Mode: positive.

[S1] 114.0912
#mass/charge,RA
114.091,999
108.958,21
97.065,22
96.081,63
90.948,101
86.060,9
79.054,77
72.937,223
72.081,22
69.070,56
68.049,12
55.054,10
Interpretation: Composition C6H12NO+; not identified further. Possibly formed in the source. Retention time: 5 s.

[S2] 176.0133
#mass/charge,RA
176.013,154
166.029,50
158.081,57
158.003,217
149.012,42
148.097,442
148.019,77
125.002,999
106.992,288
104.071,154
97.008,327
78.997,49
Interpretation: Mass differences fit H2O to 158.003. Formula: undetermined. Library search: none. Retention time: 8 s.

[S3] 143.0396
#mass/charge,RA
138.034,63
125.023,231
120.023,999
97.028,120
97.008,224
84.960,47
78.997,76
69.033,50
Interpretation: Low-mass fragments fit 69.033 C4H5O+. Formula: undetermined. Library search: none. Retention time: 9 s.

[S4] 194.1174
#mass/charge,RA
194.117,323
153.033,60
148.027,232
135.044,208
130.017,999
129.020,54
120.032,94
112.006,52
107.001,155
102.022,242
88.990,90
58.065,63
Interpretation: Best ion formula, uncertain: C11H16NO2+. Some main peaks are unassigned, so the spectrum may be mixed. Retention time: 15 s.

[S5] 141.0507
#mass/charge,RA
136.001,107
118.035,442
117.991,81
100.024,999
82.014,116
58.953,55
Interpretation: Likely magnesium adduct ion: MgC4H9N2O2+. Confidence 0.76. Retention time: 15 s.

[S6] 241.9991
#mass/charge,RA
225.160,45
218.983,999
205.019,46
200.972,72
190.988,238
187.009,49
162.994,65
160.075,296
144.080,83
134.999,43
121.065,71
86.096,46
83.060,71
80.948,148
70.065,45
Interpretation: Formula: undetermined. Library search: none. Retention time: 17 s.

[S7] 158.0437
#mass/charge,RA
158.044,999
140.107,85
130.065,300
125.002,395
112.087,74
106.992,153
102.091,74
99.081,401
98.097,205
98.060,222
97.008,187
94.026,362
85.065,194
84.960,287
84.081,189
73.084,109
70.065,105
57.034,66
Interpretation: Mass differences fit CH2O2 + H2O to 94.026. Low-mass fragments fit 98.060 C5H8NO+, 70.065 C4H8N+, 57.034 C3H5O+. Formula: undetermined. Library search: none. Retention time: 20 s.

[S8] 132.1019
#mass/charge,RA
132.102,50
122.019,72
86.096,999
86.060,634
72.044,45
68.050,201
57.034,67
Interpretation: Likely Leucine, CC(C)CC(N)C(=O)O or a close isomer (C6H13NO2, [M+H]+). Class: Carboxylic acids and derivatives. Confidence 0.79. Retention time: 22 s.
Peak formulas, by exact mass: 132.102 = C6H14NO2+ (precursor); 86.096 = C5H12N+ loss of CH2O2; 86.060 = C4H8NO+ loss of C2H6O; 72.044 = C3H6NO+ loss of C3H8O; 68.050 = C4H6N+ loss of C2H8O2; 57.034 = C3H5O+ loss of C3H9NO
Chance of each structure for C6H13NO2 [M+H]+: Leucine, CC(C)CC(N)C(=O)O: 0.79; none of these: 0.21

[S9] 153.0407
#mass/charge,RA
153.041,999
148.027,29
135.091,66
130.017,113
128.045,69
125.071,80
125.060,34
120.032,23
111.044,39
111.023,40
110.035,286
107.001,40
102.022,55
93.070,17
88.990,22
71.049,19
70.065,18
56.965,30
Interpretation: Ion C5H5N4O2+, likely [M+H]+ of C5H4N4O2; structure open. Retention time: 23 s.

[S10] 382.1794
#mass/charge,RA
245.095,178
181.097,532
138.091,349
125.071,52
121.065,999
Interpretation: Ion C18H28N3O4S+, likely [M+H]+ of C18H27N3O4S; structure open. Confidence 0.72. Retention time: 25 s.
Peak formulas, by exact mass: 245.095 = C10H17N2O3S+; 181.097 = C9H13N2O2+; 138.091 = C8H12NO+; 125.071 = C6H9N2O+; 121.065 = C8H9O+

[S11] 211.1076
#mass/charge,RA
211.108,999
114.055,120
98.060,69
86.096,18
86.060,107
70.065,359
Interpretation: Tentatively Cyclic-Pro-hyp, O=C1C2CC(O)CN2C(=O)C2CCCN12 or a related isomer (C10H14N2O3, [M+H]+). Class: Carboxylic acids and derivatives. Confidence 0.60. Retention time: 26 s.
Peak formulas, by exact mass: 211.108 = C10H15N2O3+ (precursor); 114.055 = C5H8NO2+ loss of C5H7NO; 98.060 = C5H8NO+; 86.096 = C5H12N+; 86.060 = C4H8NO+; 70.065 = C4H8N+
Chance of each structure for C10H14N2O3 [M+H]+: Cyclic-Pro-hyp, O=C1C2CC(O)CN2C(=O)C2CCCN12: 0.60; none of these: 0.40

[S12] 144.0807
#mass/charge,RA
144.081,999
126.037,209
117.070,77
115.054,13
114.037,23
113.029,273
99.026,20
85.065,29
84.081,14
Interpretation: Best ion formula, uncertain: C10H10N+. Possibly formed in the source. Retention time: 28 s.

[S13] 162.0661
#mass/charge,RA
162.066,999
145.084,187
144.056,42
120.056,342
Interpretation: Ion C8H8N3O+, likely [M+H]+ of C8H7N3O; structure open. Confidence 0.82. Retention time: 31 s.
Peak formulas, by exact mass: 162.066 = C8H8N3O+ (precursor); 144.056 = C8H6N3+ loss of H2O; 120.056 = C6H6N3+ loss of C2H2O

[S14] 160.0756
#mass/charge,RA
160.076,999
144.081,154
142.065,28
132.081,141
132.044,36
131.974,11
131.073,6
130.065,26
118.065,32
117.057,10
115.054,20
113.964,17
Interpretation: Composition C10H10NO+; not identified further. Possibly formed in the source. Confidence 1.00. Retention time: 31 s.
Peak formulas, by exact mass: 160.076 = C10H10NO+ (precursor); 142.065 = C10H8N+ loss of H2O; 132.081 = C9H10N+ loss of CO; 132.044 = C8H6NO+ loss of C2H4; 130.065 = C9H8N+ loss of CH2O; 118.065 = C8H8N+ loss of C2H2O; 115.054 = C9H7+ loss of CH3NO

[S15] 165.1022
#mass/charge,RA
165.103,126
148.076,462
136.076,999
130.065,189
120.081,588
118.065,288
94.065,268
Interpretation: Likely Kynuramine, NCCC(=O)c1ccccc1N (C9H12N2O, [M+H]+). Confidence 0.79. Retention time: 33 s.
Peak formulas, by exact mass: 165.103 = C9H13N2O+ (precursor); 148.076 = C9H10NO+ loss of NH3; 136.076 = C8H10NO+ loss of CH3N; 130.065 = C9H8N+ loss of H2O + NH3; 120.081 = C8H10N+ loss of CH3NO; 118.065 = C8H8N+ loss of CH5NO; 94.065 = C6H8N+ from *c1ccccc1N
Chance of each structure for C9H12N2O [M+H]+: Kynuramine, NCCC(=O)c1ccccc1N: 0.79; none of these: 0.21

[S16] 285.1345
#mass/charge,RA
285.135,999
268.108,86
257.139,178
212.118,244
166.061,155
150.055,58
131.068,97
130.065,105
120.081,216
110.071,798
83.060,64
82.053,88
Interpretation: Likely CYCLO(-HIS-PHE), O=C1NC(Cc2cnc[nH]2)C(=O)NC1Cc1ccccc1 or a close isomer (C15H16N4O2, [M+H]+). Class: Carboxylic acids and derivatives. Confidence 0.71. Retention time: 33 s.
Peak formulas, by exact mass: 285.135 = C15H17N4O2+ (precursor); 268.108 = C15H14N3O2+ loss of NH3; 257.139 = C14H17N4O+ loss of CO; 212.118 = C13H14N3+ loss of C2H3NO2; 166.061 = C7H8N3O2+; 150.055 = C8H8NO2+; 130.065 = C9H8N+; 120.081 = C8H10N+; 110.071 = C5H8N3+; 83.060 = C4H7N2+
Chance of each structure: CYCLO(-HIS-PHE), O=C1NC(Cc2cnc[nH]2)C(=O)NC1Cc1ccccc1 as [M+H]+: 0.71; Phe-his, NC(Cc1ccccc1)C(=O)NC(Cc1cnc[nH]1)C(=O)O as [M+H-H2O]+: 0.09; none of these: 0.20

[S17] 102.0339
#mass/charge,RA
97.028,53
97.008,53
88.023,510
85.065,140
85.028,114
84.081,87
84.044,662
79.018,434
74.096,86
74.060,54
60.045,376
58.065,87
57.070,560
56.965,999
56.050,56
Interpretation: Formula: undetermined. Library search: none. Retention time: 36 s.

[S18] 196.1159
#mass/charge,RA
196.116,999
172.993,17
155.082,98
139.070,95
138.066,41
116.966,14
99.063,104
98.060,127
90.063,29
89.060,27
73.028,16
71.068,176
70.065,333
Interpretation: Tentatively O=C1C2CCCN2C(=O)C2CCCN12 or a related isomer (C10H14N2O2, [M+H]+). The selected precursor is its M+1 isotope peak. Confidence 0.55. Retention time: 37 s.

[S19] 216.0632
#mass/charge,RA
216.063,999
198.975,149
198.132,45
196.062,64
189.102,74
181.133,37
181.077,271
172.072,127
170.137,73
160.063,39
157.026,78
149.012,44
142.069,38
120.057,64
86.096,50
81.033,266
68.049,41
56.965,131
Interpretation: Best ion formula, uncertain: C10H11NNaO3+. This ion alone may not settle the call. Retention time: 37 s.

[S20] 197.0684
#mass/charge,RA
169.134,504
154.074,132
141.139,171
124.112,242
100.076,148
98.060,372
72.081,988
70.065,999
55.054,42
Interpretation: Composition C10H10N2NaO+; not identified further. This ion alone may not settle the call. Retention time: 42 s.

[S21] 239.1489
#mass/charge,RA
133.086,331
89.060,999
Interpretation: Likely pentaethylene glycol, OCCOCCOCCOCCOCCO (C10H22O6, [M+H]+). Class: Organooxygen compounds. Confidence 0.90. Retention time: 52 s.
Peak formulas, by exact mass: 133.086 = C6H13O3+ from *CCOCCOCCO; 89.060 = C4H9O2+ from *CCOCCO
Chance of each structure for C10H22O6 [M+H]+: pentaethylene glycol, OCCOCCOCCOCCOCCO: 0.90; none of these: 0.10

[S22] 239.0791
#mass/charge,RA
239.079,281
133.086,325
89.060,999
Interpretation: Tentatively N-Acetyl-beta-oxotryptamine, CC(=O)NCC(=O)c1c[nH]c2ccccc12 (C12H12N2O2, [M+Na]+). This ion alone may not settle the call. Confidence 0.53. Retention time: 52 s.

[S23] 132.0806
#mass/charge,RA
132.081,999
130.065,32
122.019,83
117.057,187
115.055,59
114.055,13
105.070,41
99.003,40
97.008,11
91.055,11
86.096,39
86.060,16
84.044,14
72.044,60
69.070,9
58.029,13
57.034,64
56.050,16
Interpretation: Composition C9H10N+; not identified further. Retention time: 53 s.

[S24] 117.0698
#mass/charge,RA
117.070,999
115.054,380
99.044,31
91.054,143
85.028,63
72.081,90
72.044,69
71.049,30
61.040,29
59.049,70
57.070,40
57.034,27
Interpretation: Best ion formula, uncertain: C9H9+. The call may need more than this one scan. Retention time: 55 s.

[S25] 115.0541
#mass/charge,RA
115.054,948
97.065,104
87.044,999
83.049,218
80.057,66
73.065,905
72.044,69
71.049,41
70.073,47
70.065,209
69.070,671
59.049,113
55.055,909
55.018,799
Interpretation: Formula: undetermined. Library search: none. Retention time: 55 s.

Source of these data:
Source: Bacillus licheniformis
Instrument: Q Exactive Plus
Preparation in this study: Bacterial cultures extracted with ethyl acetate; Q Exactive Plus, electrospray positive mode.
Extract: ethyl acetate
Material: bacterial culture extract from marine coral isolate
Method: Q Exactive Plus, positive ESI
Project: 18 Bacterial Strains 03092020
